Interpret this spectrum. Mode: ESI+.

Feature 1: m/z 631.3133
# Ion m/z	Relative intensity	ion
70.066	100	C4H8N+
72.082	8	C4H10N+
91.055	5	C7H7+
110.097	23	C7H12N+
127.123	5	C7H15N2+
153.102	6	C8H13N2O+
163.039	23	C9H7O3+
193.050	8	C10H9O4+
220.097	18	C12H14NO3+
237.123	9	C12H17N2O3+
252.102	37	C16H14NO2+
262.086	5	C17H12NO2+
263.095	7
266.118	6	C17H16NO2+
292.097	5	C18H14NO3+
294.112	46	C18H16NO3+
351.170	5	C21H23N2O3+
363.171	30	C22H23N2O3+
420.228	43	C25H30N3O3+
599.287	45	C34H39N4O6+
631.312	29	C35H43N4O7+ precursor
Result: Ion formula probably C35H43N4O7+. Estimated probability 0.60. Collision energy 27.5.

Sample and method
Study organism: Selaginella moellendorffii
Instrument: Q Exactive
Data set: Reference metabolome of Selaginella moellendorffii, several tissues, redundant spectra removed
